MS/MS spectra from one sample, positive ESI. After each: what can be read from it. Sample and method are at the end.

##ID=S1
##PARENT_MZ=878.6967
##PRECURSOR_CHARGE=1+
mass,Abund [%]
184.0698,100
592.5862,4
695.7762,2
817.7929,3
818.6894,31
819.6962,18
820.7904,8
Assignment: Tentative composition C52H97NO7P+. RT = 23.9 min

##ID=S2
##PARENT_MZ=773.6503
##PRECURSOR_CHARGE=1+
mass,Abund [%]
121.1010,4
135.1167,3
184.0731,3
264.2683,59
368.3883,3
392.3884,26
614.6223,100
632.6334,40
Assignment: Probably PE-Cer 42:1;O2, C44H89N2O6P, as [M+H]+. RT = 24.3 min.
Peak formulas, by exact mass: m/z 264.2683 C18H34N+ | m/z 392.3884 C26H50NO+ | m/z 614.6223 C42H80NO+ | m/z 632.6334 C42H82NO2+

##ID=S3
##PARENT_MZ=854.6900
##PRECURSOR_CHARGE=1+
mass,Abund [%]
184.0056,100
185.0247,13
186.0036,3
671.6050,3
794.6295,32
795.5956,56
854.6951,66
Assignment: Tentative composition C50H95NO7P+. What was isolated is the M+2 isotope of that ion. RT = 23.9 min

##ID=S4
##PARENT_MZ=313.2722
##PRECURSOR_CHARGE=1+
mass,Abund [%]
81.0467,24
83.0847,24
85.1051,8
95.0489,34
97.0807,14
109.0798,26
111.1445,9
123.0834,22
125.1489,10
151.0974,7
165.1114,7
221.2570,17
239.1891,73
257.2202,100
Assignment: Ion formula C19H37O3+; adduct and structure open. A better scan would help confirm this. Some main peaks are unassigned, so the spectrum may be mixed. RT = 23.2 min

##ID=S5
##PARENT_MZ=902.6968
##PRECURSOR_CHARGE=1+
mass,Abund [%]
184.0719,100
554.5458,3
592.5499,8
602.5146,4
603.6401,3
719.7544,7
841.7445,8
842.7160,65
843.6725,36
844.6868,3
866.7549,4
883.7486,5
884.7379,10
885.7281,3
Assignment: Ion C54H97NO7P+, likely [M+H]+ of C54H96NO7P; structure open. RT = 23.6 min.
Peak formulas, by exact mass: m/z 184.0719 C9H12O4+•

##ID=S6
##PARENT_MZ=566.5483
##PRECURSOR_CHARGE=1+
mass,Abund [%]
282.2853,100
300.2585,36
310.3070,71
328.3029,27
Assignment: Tentative composition C36H72NO3+. Some main peaks are unassigned, so the spectrum may be mixed. RT = 23.4 min

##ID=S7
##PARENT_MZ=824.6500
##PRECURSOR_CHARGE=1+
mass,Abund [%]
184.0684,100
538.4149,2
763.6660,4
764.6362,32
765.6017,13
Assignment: Ion formula C48H91NO7P+; adduct and structure open. Some main peaks are unassigned, so the spectrum may be mixed. RT = 22.8 min

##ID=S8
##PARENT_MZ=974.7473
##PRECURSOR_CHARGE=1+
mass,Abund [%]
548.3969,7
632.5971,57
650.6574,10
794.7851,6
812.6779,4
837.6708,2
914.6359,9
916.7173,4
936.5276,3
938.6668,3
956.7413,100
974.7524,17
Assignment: Probably Hex2Cer 42:1;O2, C54H103NO13, as [M+H]+. RT = 24.0 min.
Peak formulas, by exact mass: m/z 632.5971 C41H78NO3+ | m/z 956.7413 C54H102NO12+ (loss of H2O) | m/z 974.7524 C54H104NO13+ precursor

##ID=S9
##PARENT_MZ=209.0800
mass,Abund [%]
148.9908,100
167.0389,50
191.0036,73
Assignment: Ion formula C11H13O4+; adduct and structure open. A better scan would help confirm this. Some main peaks are unassigned, so the spectrum may be mixed. RT = 23.9 min

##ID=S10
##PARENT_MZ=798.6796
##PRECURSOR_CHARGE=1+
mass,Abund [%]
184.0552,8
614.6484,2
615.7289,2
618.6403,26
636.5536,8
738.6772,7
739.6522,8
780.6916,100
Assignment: Tentative composition C47H92NO8+. RT = 24.0 min

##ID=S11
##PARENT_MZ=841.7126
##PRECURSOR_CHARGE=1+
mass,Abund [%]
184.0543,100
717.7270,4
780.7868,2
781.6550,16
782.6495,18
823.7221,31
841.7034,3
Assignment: Tentative composition C49H98N2O6P+. Some main peaks are unassigned, so the spectrum may be mixed. RT = 24.1 min

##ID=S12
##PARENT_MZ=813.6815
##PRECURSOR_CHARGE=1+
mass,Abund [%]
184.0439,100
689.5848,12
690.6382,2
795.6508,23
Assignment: Probably SM 42:2;O2, C47H93N2O6P, as [M+H]+. A better scan would help confirm this. RT = 22.9 min.
Peak formulas, by exact mass: m/z 689.5848 C40H82O6P+ | m/z 795.6508 C47H90NO6P+•

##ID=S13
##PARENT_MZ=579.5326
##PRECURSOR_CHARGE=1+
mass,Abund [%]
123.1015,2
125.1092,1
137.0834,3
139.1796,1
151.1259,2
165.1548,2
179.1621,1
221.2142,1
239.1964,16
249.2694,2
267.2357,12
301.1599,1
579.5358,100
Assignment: Ion formula C37H71O4+; adduct and structure open. A better scan would help confirm this. RT = 24.1 min

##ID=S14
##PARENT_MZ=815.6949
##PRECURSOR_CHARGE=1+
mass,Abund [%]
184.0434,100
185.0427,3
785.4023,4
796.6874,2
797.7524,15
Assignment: A weak lead: SM 42:1;O2, C47H95N2O6P, [M+H]+. A better scan would help confirm this. RT = 23.7 min

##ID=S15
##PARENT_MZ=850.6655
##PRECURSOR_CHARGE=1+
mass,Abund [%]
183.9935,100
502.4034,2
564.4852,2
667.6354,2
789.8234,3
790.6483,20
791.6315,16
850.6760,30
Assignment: Probably PC 42:3, C50H94NO8P, as [M+H-H2O]+. A better scan would help confirm this. RT = 23.0 min.
Peak formulas, by exact mass: m/z 790.6483 C48H89NO5P+ (loss of C2H4O2) | m/z 791.6315 C48H88O6P+ (loss of C2H5NO) | m/z 850.6760 C50H93NO7P+ precursor

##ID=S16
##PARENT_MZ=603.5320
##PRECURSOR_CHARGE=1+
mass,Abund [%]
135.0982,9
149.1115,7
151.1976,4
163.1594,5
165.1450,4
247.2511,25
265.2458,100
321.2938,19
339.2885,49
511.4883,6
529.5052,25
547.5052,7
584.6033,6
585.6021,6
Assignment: Tentative composition C39H71O4+. RT = 23.3 min

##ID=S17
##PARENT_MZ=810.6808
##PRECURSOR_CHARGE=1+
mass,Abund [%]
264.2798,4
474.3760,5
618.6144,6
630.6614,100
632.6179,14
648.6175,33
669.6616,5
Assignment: Tentative composition C48H92NO8+. A better scan would help confirm this. RT = 24.1 min

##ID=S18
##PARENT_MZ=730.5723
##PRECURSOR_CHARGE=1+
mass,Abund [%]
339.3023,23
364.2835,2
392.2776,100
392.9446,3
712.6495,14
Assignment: Ion formula C41H81NO7P+; adduct and structure open. Class: Glycerophospholipids. A better scan would help confirm this. RT = 22.9 min.
Peak formulas, by exact mass: m/z 392.2776 C23H38NO4+

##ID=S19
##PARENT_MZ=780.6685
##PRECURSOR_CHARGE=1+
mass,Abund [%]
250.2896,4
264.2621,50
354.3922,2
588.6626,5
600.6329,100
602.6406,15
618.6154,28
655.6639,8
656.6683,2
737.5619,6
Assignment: Tentative composition C47H90NO7+. RT = 23.9 min

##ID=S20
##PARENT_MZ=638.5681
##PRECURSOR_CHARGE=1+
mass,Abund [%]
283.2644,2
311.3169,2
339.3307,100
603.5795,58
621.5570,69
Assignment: Likely inorganic or metal-containing ion. RT = 23.3 min

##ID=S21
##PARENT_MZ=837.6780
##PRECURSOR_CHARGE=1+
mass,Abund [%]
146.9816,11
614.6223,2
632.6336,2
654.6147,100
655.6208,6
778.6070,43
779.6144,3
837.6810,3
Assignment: Probably SM 42:1;O2, C47H95N2O6P, as [M+Na]+. RT = 24.2 min.
Peak formulas, by exact mass: m/z 146.9816 C2H5NaO4P+ | m/z 778.6070 C44H86NNaO6P+ (loss of C3H9N) | m/z 837.6810 C47H95N2NaO6P+ precursor

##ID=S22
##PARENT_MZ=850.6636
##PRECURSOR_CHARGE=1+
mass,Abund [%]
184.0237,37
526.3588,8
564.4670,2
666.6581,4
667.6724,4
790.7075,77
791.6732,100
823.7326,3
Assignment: Tentative composition C50H93NO7P+. RT = 23.8 min

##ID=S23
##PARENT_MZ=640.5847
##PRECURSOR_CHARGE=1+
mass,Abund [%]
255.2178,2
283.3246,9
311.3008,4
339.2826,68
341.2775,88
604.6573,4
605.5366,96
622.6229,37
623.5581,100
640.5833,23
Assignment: Tentative composition C39H78NO5+. A better scan would help confirm this. RT = 24.2 min

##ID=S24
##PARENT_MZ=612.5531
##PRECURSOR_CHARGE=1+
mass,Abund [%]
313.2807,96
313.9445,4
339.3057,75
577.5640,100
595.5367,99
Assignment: Ion formula C37H74NO5+; adduct and structure open. A better scan would help confirm this. Some main peaks are unassigned, so the spectrum may be mixed. RT = 23.2 min

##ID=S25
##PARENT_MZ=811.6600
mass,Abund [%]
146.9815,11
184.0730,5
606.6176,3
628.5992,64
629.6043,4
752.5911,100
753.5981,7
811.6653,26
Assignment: Probably SM 40:0;O2, C45H93N2O6P, as [M+Na]+. RT = 23.6 min.
Peak formulas, by exact mass: m/z 146.9815 C2H5NaO4P+ | m/z 752.5911 C42H84NNaO6P+ (loss of C3H9N) | m/z 811.6653 C45H93N2NaO6P+ precursor

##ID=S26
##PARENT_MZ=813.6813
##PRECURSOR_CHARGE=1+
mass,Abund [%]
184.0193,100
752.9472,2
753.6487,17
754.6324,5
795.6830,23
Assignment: Tentative composition C47H94N2O6P+. A better scan would help confirm this. RT = 23.5 min

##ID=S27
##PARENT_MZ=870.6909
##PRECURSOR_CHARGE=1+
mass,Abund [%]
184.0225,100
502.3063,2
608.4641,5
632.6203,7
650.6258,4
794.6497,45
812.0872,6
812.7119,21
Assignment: Tentative composition C50H97NO8P+. A better scan would help confirm this. RT = 24.3 min

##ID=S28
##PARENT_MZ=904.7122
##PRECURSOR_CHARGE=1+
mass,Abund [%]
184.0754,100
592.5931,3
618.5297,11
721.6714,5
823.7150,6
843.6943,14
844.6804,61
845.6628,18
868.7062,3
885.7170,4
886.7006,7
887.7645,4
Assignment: Probably PC O-46:6, C54H98NO7P, as [M+H]+. RT = 23.9 min.
Peak formulas, by exact mass: m/z 184.0754 C12H10NO+ | m/z 843.6943 C53H96O5P+ (loss of CH3NO2) | m/z 845.6628 C51H92NO6P+• | m/z 886.7006 C54H97NO6P+ (loss of H2O)

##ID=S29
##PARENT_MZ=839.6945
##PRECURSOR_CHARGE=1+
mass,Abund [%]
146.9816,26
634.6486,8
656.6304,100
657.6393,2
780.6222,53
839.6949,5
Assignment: Ion C47H97N2NaO6P+, likely [M+Na]+ of C47H97N2O6P; structure open. Class: Sphingolipids. RT = 24.5 min.
Peak formulas, by exact mass: m/z 146.9816 C2H5NaO4P+ | m/z 634.6486 C42H84NO2+ | m/z 780.6222 C44H88NNaO6P+ (loss of C3H9N) | m/z 839.6949 C47H97N2NaO6P+ precursor

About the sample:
Source: Homo sapiens
MS platform: LTQ Velos ETD
Study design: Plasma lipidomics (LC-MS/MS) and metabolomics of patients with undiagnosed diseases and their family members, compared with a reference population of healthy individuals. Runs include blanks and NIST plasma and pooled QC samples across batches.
Method: LC-MS/MS lipidomics, positive mode
Clinical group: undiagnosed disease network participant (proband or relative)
Material: blood plasma
Data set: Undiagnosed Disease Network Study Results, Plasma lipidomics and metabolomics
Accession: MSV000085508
